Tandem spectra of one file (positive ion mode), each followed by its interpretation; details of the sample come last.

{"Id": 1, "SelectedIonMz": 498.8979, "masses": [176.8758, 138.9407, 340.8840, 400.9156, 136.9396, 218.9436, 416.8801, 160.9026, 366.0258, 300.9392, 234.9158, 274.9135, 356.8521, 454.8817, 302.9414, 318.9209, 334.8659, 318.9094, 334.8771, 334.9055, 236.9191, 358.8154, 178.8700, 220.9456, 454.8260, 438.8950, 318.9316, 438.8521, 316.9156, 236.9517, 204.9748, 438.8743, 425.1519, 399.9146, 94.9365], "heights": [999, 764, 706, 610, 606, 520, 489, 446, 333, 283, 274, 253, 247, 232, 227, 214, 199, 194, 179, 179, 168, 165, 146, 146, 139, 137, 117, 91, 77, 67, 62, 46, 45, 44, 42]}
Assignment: Reads as inorganic or metal-containing ion. A better scan would help confirm this. Retention 0.5 min.

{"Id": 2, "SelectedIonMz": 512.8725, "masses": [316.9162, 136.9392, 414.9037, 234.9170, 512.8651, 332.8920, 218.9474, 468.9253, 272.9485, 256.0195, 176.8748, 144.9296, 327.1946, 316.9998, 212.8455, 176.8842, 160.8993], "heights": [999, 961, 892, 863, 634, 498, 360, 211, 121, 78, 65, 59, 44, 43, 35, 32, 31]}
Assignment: Reads as inorganic or metal-containing ion. Retention 0.5 min.

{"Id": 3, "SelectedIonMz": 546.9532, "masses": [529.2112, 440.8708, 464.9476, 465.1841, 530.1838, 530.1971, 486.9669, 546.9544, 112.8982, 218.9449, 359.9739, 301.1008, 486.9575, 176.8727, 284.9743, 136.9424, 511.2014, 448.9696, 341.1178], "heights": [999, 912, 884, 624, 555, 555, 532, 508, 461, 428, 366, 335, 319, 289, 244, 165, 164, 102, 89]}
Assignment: Reads as inorganic or metal-containing ion. A better scan would help confirm this. Retention 0.5 min.

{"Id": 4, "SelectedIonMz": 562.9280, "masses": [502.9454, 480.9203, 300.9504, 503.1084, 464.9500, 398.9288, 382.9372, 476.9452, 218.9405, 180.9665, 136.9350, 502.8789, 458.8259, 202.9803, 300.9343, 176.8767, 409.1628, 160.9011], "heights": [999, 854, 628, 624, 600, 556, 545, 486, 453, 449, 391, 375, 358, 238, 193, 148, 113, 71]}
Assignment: Reads as inorganic or metal-containing ion. A better scan would help confirm this. Retention 0.5 min.

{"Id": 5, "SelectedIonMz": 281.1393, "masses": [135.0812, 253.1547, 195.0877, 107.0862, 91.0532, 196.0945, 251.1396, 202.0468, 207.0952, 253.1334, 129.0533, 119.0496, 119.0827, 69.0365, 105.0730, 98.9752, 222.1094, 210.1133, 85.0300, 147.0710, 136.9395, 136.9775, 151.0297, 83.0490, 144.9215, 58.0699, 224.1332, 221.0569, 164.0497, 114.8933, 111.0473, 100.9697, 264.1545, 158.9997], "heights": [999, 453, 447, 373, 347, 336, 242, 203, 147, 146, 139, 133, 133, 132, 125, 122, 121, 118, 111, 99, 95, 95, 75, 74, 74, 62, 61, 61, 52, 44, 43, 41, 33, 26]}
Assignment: Precursor loses C6H10O4 to 135.0812. Low-mass fragments fit 107.0862 C8H11+, 85.0300 C4H5O2+. Formula: undetermined. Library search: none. Retention 0.5 min.

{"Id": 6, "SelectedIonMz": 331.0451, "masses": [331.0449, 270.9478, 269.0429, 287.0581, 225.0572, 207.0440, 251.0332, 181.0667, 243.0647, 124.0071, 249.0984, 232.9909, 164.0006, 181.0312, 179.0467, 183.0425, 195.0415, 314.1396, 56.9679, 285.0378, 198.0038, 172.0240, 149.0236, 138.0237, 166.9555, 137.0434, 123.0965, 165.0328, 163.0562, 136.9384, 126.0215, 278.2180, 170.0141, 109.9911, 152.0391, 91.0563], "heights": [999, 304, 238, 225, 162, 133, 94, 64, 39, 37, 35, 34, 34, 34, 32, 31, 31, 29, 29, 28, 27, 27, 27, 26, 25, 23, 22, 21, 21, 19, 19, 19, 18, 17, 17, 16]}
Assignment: Tentative composition C16H11O8+. A better scan would help confirm this. Retention 0.5 min.
Peak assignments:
  149.0236 = C8H5O3+
  163.0562 = C13H7+
  181.0667 = C13H9O+
  225.0572 = C14H9O3+
  243.0647 = C14H11O4+ (C2O4 lost)
  269.0429 = C15H9O5+ (CH2O3 lost)
  285.0378 = C15H9O6+ (CH2O2 lost)
  287.0581 = C15H11O6+ (CO2 lost)
  331.0449 = C16H11O8+ (precursor)
Ranked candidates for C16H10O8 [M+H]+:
  2-(2,6-dicarboxyphenyl)benzene-1,3-dicarboxylic acid, O=C(O)c1cccc(C(=O)O)c1-c1c(C(=O)O)cccc1C(=O)O, p=0.11
  other, p=0.89

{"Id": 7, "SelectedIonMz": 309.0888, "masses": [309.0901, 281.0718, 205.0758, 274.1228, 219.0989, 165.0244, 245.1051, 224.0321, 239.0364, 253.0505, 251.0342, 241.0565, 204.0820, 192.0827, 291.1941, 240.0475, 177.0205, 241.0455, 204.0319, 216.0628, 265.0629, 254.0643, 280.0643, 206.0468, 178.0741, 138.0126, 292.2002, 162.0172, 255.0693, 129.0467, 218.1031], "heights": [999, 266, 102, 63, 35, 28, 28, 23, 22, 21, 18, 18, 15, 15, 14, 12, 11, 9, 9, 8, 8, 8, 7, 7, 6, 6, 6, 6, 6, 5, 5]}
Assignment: [M+H]+ of C17H13ClN4; a weak lead is alprazolam, Cc1nnc2n1-c1ccc(Cl)cc1C(c1ccccc1)=NC2 or something close to it. Class: Benzodiazepines. Retention 0.5 min.
Peak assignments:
  177.0205 = C9H6ClN2+
  192.0827 = C14H10N+
  204.0820 = C15H10N+
  205.0758 = C14H9N2+
  239.0364 = C14H8ClN2+ (C3H6N2 lost)
  309.0901 = C17H14ClN4+ (precursor)
Ranked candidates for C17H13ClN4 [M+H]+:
  alprazolam, Cc1nnc2n1-c1ccc(Cl)cc1C(c1ccccc1)=NC2, p=0.46
  Clc1ccc2c(c1)C(c1ccccc1)=NCC1=NN=CCN12, p=0.09
  other, p=0.45

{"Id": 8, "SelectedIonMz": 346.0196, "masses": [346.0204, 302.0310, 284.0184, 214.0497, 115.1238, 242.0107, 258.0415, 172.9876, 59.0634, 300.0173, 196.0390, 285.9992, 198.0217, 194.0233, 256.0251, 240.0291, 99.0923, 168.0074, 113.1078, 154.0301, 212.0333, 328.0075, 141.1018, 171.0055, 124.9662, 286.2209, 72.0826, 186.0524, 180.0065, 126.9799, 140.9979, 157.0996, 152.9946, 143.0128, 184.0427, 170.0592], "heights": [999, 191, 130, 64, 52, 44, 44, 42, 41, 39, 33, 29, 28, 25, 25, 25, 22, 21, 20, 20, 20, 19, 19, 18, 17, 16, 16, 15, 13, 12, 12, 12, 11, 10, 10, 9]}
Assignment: Reads as metal adduct ion. Retention 0.6 min.

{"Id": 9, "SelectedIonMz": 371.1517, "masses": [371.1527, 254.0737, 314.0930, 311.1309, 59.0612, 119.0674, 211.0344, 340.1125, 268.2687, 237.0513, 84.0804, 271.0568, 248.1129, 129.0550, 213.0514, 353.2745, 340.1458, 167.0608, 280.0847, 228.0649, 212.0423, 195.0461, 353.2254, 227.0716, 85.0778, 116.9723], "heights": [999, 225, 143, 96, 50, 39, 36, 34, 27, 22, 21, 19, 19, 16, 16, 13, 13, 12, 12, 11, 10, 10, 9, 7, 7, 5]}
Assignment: Tentative composition C19H23N4O2S+. This ion alone may not settle the call. Retention 0.6 min.
Peak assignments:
  59.0612 = C2H7N2+
  84.0804 = C5H10N+
  211.0344 = C12H7N2S+
  248.1129 = C14H18NOS+
  254.0737 = C14H12N3S+
  271.0568 = C14H11N2O2S+
  311.1309 = C17H19N4S+ (C2H4O2 lost)
  340.1125 = C18H18N3O2S+ (CH5N lost)
  371.1527 = C19H23N4O2S+ (precursor)

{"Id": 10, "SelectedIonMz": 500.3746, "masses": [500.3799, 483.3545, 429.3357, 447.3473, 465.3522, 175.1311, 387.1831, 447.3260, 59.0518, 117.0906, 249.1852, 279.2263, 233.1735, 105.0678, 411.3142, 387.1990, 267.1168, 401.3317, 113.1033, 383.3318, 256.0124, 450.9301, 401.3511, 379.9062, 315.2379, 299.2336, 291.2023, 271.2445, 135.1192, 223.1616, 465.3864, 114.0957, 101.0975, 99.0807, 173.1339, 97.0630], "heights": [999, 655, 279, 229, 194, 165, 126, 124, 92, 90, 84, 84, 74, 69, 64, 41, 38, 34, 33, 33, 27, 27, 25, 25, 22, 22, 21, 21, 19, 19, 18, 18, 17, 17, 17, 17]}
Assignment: [M+NH4]+ of C24H50O9; a weak lead is PPG (8), CC(O)COC(C)COC(C)COC(C)COC(C)COC(C)COC(C)COC(C)CO or something close to it. Retention 0.6 min.

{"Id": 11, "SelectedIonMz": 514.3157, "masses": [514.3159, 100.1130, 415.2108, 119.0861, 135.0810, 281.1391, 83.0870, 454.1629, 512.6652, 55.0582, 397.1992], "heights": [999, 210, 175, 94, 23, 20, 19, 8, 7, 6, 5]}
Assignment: Low-mass fragments fit 119.0861 C9H11+, 100.1130 C6H14N+, 83.0870 C6H11+. Candidate ion formulas, none certain: C30H44NO6+ 0.27. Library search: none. Retention 0.6 min.

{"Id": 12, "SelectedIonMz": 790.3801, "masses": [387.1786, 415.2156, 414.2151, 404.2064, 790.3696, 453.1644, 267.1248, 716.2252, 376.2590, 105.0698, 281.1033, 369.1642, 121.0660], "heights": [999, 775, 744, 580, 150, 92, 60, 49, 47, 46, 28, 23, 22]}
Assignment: Tentative composition C44H56NO12+. This ion alone may not settle the call. Retention 0.6 min.
Peak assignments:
  105.0698 = C8H9+
  267.1248 = C14H19O5+
  404.2064 = C22H30NO6+
  414.2151 = C20H32NO8+

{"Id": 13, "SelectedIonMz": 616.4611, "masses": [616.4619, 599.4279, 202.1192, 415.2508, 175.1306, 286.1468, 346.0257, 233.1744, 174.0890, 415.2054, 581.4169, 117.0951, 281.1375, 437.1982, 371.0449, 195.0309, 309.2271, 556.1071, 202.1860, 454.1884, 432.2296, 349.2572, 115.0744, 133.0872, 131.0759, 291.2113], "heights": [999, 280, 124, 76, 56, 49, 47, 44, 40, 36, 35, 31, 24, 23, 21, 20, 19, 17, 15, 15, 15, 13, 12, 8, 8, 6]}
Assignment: The ion is C30H66NO11+. A better scan would help confirm this. Retention 0.6 min.

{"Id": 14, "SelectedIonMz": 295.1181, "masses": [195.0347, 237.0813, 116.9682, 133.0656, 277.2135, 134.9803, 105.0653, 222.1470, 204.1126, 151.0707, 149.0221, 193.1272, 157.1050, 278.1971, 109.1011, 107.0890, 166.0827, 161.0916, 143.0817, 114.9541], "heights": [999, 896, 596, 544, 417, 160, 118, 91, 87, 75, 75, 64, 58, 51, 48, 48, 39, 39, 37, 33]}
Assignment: Precursor loses C6H10O5 to 133.0656. Low-mass fragments fit 105.0653 C3H9N2O2+. Formula: undetermined. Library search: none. Retention 0.7 min.

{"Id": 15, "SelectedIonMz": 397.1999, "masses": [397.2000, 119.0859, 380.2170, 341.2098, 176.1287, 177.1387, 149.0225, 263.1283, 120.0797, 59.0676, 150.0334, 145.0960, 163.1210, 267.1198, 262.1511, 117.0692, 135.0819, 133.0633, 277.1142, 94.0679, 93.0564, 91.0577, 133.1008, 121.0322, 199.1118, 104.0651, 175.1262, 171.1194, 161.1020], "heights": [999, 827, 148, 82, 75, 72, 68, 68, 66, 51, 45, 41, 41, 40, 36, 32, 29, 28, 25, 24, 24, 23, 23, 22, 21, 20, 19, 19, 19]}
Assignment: The ion is C24H29O5+. A better scan would help confirm this. Retention 0.7 min.
Peak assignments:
  119.0859 = C9H11+
  149.0225 = C8H5O3+
  263.1283 = C15H19O4+
  267.1198 = C21H15+
  341.2098 = C22H29O3+ (C2O2 lost)
  397.2000 = C24H29O5+ (precursor)

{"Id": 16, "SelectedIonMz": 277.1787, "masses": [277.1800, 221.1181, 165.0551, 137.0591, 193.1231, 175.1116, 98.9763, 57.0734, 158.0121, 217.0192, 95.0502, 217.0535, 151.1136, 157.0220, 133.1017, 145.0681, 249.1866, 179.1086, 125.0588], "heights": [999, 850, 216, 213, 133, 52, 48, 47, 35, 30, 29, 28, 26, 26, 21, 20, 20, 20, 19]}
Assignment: C17H25O3+; most likely C17H24O3 as [M+H]+. No structure assigned. Retention 0.9 min.
Peak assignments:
  137.0591 = C8H9O2+
  165.0551 = C9H9O3+
  175.1116 = C12H15O+
  193.1231 = C12H17O2+ (C5H8O lost)
  221.1181 = C13H17O3+ (C4H8 lost)
  277.1800 = C17H25O3+ (precursor)

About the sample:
Source: Homo sapiens
Study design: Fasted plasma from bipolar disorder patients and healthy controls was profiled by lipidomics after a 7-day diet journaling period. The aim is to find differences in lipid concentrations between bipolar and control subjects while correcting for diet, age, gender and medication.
Material: fasted plasma
Method: positive mode QTOF
Clinical group: bipolar disorder (type I)
Dataset: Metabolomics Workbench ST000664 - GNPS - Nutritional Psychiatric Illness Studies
